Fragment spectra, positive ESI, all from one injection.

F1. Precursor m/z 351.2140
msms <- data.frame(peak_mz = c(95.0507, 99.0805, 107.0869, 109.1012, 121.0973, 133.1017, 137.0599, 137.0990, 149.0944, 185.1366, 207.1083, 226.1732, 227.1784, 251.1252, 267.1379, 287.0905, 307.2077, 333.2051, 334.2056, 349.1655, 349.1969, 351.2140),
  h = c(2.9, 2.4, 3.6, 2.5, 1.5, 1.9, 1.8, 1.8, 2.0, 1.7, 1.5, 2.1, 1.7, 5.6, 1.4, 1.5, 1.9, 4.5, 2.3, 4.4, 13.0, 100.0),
  ion = c("C6H7O+", "C6H11O+", "C8H11+", "C8H13+", NA, "C10H13+", "C8H9O2+", NA, NA, NA, NA, NA, NA, "C12H20NaO4+", NA, NA, NA, "C18H30NaO4+", NA, NA, NA, "C18H32NaO5+ precursor"))
Result: Tentative composition C18H32NaO5+. A better scan would help confirm this. (p = 0.77). RT = 5.0 min

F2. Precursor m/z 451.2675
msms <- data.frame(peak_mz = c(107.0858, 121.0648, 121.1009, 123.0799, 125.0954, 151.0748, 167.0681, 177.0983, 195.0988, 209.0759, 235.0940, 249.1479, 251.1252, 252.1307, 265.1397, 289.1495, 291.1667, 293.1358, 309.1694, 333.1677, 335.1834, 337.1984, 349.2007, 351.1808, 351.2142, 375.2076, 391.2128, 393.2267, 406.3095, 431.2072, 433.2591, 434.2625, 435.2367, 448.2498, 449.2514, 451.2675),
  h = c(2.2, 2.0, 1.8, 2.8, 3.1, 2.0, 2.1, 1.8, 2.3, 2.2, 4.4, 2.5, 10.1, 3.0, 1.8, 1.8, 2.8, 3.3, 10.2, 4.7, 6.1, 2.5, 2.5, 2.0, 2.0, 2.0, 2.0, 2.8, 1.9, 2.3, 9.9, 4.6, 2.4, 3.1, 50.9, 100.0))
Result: Tentative composition C23H40NaO7+. RT = 5.2 min

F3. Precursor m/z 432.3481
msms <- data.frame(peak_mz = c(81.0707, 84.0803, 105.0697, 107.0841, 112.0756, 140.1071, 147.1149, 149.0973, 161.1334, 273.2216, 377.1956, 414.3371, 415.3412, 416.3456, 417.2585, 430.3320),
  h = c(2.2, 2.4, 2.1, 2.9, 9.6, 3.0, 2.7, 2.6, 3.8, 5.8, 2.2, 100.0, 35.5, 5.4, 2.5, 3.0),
  ion = c(NA, NA, NA, NA, "C6H10NO+", NA, NA, NA, NA, "C19H29O+", NA, "C27H44NO2+", NA, NA, NA, NA))
Result: [M+H]+ of C27H45NO3; a weak lead is CC1CNC2C(C)C3C(CC4C5CCC6CC(O)CCC6(C)C5CCC43C)OC2(O)C1 or something close to it. Class: Steroids and steroid derivatives. (p = 0.51). RT = 5.1 min.
Candidates for C27H45NO3 [M+H]+, with the chance of each: CC1CNC2C(C)C3C(CC4C5CCC6CC(O)CCC6(C)C5CCC43C)OC2(O)C1: 0.35; CC1CNC2(CC1O)OC1CC3C4CCC5CC(O)CCC5(C)C4CCC3(C)C1C2C: 0.06; Peimine, CC1CCC2N(C1)CC1C3CC4C(CC(O)C5CC(O)CCC54C)C3CCC1C2(C)O: 0.03; none of these: 0.56

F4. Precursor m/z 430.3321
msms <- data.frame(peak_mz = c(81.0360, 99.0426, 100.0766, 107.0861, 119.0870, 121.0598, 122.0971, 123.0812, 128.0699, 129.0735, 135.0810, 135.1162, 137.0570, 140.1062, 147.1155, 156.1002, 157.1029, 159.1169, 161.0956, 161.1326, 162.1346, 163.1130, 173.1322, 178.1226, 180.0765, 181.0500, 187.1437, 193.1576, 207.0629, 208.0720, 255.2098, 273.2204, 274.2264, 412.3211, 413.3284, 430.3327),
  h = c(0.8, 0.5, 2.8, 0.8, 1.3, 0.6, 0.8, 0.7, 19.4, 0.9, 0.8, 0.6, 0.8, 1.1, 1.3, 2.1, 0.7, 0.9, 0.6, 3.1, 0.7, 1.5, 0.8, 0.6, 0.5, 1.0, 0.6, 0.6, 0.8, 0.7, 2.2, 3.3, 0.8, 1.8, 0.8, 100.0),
  ion = c(NA, NA, "C5H10NO+", NA, "C9H11+", NA, "C8H12N+", NA, "C6H10NO2+", NA, NA, NA, NA, "C8H14NO+", "C11H15+", "C8H14NO2+", NA, "C12H15+", NA, "C12H17+", NA, "C11H15O+", "C13H17+", NA, NA, NA, NA, NA, NA, NA, "C19H27+", "C19H29O+", NA, "C27H42NO2+", NA, "C27H44NO3+ precursor"))
Result: Tentative composition C27H44NO3+. (p = 0.89). RT = 4.8 min

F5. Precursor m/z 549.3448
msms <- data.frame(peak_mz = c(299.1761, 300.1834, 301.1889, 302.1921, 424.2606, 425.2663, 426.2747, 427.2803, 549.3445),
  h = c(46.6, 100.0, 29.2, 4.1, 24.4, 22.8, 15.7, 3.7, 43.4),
  ion = c(NA, NA, NA, NA, NA, "C27H37O4+", NA, NA, "C32H45N4O4+ precursor"))
Result: Likely formula C32H44N4O4 ([M+H]+, ion C32H45N4O4+). Class: Tetrapyrroles and derivatives. A better scan would help confirm this. (p = 0.84). RT = 5.1 min

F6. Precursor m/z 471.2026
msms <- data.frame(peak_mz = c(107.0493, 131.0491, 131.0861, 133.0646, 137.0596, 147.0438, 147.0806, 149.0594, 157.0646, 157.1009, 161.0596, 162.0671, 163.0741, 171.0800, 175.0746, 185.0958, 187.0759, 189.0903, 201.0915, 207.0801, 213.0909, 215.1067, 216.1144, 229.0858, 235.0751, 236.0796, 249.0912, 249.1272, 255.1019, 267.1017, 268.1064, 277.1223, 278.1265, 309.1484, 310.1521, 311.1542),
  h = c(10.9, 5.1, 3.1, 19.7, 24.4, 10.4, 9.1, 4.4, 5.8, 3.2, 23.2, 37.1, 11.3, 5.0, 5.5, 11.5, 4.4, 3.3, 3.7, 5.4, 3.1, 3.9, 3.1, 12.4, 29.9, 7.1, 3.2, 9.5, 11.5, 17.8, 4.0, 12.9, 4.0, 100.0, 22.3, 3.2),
  ion = c("C7H7O+", "C9H7O+", NA, "C9H9O+", "C8H9O2+", "C9H7O2+", "C10H11O+", "C9H9O2+", "C11H9O+", NA, "C10H9O2+", NA, "C10H11O2+", "C12H11O+", "C11H11O2+", "C13H13O+", "C12H11O2+", NA, NA, "C15H11O+", NA, NA, NA, "C14H13O3+", "C16H11O2+", NA, NA, "C18H17O+", "C16H15O3+", "C17H15O3+", NA, "C19H17O2+", NA, "C20H21O3+", NA, NA))
Result: Tentative composition C26H31O8+. (p = 0.75). RT = 5.0 min

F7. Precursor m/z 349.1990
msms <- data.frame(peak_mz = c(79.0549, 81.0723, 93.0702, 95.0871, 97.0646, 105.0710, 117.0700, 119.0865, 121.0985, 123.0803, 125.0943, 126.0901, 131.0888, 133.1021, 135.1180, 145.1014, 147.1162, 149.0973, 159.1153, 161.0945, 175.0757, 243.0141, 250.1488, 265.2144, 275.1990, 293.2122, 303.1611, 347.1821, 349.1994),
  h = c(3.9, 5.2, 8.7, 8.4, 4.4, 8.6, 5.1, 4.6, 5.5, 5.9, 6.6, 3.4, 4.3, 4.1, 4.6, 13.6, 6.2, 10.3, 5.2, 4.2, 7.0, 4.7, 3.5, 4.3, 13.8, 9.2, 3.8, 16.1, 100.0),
  ion = c("C6H7+", NA, "C7H9+", "C7H11+", "C6H9O+", "C8H9+", "C9H9+", "C9H11+", NA, "C8H11O+", NA, NA, NA, "C10H13+", "C10H15+", "C11H13+", NA, "C10H13O+", NA, NA, "C11H11O2+", NA, NA, NA, "C16H28NaO2+", NA, NA, NA, "C18H30NaO5+ precursor"))
Result: Tentative composition C18H30NaO5+. A better scan would help confirm this. (p = 0.71). RT = 5.1 min

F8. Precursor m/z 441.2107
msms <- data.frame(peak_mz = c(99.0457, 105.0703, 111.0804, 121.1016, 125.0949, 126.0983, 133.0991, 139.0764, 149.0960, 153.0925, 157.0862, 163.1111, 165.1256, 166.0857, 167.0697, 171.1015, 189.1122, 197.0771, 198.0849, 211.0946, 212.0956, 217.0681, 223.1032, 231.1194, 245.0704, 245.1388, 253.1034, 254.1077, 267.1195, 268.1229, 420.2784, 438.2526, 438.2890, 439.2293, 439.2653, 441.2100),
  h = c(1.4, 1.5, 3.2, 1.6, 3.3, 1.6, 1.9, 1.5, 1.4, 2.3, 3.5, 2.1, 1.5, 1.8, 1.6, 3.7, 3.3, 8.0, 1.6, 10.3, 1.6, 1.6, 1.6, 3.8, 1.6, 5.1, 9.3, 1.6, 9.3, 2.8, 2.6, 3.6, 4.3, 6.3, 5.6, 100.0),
  ion = c("C5H7O2+", "C8H9+", "C7H11O+", "C9H13+", NA, NA, NA, "C8H11O2+", "C10H13O+", "C9H13O2+", "C8H13O3+", NA, NA, NA, NA, "C9H15O3+", "C9H17O4+", "C8H14NaO4+", NA, NA, NA, "C7H14NaO6+", NA, NA, NA, NA, "C11H18NaO5+", NA, "C12H20NaO5+", NA, NA, NA, NA, NA, NA, "C20H34NaO9+ precursor"))
Result: Tentative composition C20H34NaO9+. RT = 5.2 min

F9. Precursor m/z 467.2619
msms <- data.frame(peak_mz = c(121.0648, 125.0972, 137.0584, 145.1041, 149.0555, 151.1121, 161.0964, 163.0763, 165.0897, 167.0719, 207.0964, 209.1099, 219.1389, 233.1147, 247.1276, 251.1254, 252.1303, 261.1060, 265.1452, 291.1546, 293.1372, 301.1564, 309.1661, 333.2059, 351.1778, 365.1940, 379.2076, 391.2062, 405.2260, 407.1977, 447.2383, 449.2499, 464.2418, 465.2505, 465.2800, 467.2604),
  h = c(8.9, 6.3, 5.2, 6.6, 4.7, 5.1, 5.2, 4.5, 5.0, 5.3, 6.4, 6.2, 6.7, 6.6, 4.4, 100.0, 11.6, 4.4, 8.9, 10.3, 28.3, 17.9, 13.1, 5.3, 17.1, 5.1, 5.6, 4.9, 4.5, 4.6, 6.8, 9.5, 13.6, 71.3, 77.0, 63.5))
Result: Likely formula C23H40O8 ([M+Na]+, ion C23H40NaO8+). RT = 5.1 min

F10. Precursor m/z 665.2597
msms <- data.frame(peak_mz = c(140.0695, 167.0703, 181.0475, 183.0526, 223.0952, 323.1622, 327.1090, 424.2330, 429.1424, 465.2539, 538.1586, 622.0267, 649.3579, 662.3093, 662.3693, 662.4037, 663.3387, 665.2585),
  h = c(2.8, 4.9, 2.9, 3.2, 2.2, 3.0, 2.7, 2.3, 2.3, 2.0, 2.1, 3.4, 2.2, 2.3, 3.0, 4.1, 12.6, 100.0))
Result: Ion formula C34H42NaO12+; adduct and structure open. Another ion of the same compound would help confirm this. RT = 5.2 min

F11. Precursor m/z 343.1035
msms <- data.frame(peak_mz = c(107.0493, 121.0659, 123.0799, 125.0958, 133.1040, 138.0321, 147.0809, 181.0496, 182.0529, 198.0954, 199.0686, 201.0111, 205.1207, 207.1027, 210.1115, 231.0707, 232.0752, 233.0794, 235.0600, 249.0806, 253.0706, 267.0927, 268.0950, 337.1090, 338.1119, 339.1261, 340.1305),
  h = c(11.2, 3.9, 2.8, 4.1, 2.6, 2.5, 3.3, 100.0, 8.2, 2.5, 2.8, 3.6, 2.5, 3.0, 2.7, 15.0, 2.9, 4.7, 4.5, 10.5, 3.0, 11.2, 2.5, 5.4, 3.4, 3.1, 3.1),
  ion = c("C7H7O+", NA, NA, "C8H13O+", NA, NA, NA, "C9H9O4+", NA, NA, NA, NA, NA, NA, NA, NA, NA, "C13H13O4+", "C12H11O5+", NA, NA, NA, NA, NA, NA, NA, NA))
Result: Tentative composition C15H19O9+. A better scan would help confirm this. (p = 0.68). RT = 5.2 min

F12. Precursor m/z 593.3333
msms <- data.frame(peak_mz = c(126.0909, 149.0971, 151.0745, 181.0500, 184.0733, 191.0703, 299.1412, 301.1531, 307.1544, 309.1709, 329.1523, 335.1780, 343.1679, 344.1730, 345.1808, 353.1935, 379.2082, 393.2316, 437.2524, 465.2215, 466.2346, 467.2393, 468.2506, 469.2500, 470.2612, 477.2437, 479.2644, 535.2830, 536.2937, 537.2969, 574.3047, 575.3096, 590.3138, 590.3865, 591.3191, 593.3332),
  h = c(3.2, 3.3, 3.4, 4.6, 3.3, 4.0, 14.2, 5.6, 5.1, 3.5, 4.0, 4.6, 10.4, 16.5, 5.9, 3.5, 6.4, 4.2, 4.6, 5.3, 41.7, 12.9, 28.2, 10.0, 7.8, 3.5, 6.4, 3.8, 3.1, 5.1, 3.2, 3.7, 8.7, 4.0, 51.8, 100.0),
  ion = c("C7H12NO+", "C10H13O+", "C9H11O2+", NA, NA, "C11H11O3+", NA, NA, NA, NA, NA, "C21H23N2O2+", NA, NA, NA, NA, "C21H31O6+", NA, NA, "C30H29N2O3+", NA, NA, NA, NA, "C26H36N3O5+", "C28H33N2O5+", NA, "C31H39N2O6+", NA, "C31H41N2O6+", NA, NA, NA, NA, NA, "C33H45N4O6+ precursor"))
Result: Tentative composition C33H45N4O6+. Class: Tetrapyrroles and derivatives. (p = 0.56). RT = 5.2 min.
Candidates for C33H44N4O6 [M+H]+, with the chance of each: Urobilinogen, CCC1=C(C)C(Cc2[nH]c(Cc3[nH]c(CC4NC(=O)C(C)=C4CC)c(C)c3CCC(=O)O)c(CCC(=O)O)c2C)NC1=O: 0.46; none of these: 0.54

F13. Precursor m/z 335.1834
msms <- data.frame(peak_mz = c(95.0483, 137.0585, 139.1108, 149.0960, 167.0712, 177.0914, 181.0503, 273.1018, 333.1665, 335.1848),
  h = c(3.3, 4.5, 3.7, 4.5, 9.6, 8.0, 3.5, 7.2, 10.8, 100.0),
  ion = c(NA, NA, NA, "C10H13O+", "C9H11O3+", "C11H13O2+", "C9H9O4+", NA, NA, "C17H28NaO5+ precursor"))
Result: Tentative composition C17H28NaO5+. A better scan would help confirm this. (p = 0.64). RT = 5.0 min

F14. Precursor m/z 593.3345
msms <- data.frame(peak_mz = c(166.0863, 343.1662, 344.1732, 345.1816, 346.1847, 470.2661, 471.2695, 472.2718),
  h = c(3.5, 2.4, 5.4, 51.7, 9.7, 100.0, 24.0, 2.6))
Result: Tentative composition C33H45N4O6+. A better scan would help confirm this. (p = 0.56). RT = 4.7 min

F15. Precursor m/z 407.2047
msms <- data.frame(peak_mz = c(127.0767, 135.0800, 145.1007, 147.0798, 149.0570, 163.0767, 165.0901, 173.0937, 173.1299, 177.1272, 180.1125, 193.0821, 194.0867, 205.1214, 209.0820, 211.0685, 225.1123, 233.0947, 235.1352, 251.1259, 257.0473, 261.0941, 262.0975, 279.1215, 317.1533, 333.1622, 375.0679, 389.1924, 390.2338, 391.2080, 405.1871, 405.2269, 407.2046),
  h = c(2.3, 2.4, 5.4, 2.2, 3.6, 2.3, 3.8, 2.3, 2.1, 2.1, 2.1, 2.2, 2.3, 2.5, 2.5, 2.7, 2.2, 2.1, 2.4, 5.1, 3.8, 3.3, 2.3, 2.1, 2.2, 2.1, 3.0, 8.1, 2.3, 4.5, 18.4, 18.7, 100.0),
  ion = c("C7H11O2+", NA, NA, NA, "C7H10NaO2+", "C10H11O2+", NA, "C10H14NaO+", NA, NA, NA, "C9H14NaO3+", NA, NA, "C11H13O4+", NA, NA, NA, "C14H19O3+", NA, NA, NA, NA, NA, NA, NA, NA, "C20H30NaO6+", NA, NA, NA, NA, "C20H32NaO7+ precursor"))
Result: Tentative composition C20H32NaO7+. (p = 0.66). RT = 4.8 min

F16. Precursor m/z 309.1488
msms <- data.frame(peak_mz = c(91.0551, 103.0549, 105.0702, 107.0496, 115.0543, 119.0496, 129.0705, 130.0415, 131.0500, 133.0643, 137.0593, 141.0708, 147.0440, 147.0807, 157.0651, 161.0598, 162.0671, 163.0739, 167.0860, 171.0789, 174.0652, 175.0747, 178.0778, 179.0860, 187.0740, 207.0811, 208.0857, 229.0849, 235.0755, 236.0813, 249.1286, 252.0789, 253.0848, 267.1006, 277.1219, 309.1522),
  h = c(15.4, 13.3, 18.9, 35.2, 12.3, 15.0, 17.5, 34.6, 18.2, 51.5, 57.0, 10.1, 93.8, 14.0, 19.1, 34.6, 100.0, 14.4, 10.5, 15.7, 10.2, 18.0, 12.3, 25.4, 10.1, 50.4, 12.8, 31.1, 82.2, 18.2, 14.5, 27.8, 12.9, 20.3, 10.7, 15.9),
  ion = c("C7H7+", "C8H7+", "C8H9+", "C7H7O+", "C9H7+", "C8H7O+", "C10H9+", NA, "C9H7O+", "C9H9O+", "C8H9O2+", "C11H9+", "C9H7O2+", "C10H11O+", "C11H9O+", "C10H9O2+", NA, "C10H11O2+", "C13H11+", "C12H11O+", NA, "C11H11O2+", NA, "C14H11+", "C12H11O2+", "C15H11O+", NA, "C14H13O3+", "C16H11O2+", NA, "C18H17O+", NA, NA, "C17H15O3+", "C19H17O2+", "C20H21O3+ precursor"))
Result: Tentative composition C20H21O3+. (p = 0.81). RT = 5.0 min

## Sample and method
Species: Homo sapiens
Acquired on: maXis
Study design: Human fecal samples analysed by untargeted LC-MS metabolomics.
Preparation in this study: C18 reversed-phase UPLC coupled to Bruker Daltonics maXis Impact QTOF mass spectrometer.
Material: feces
Method: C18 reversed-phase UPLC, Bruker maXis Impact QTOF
Title: ONR - Human- QTOF
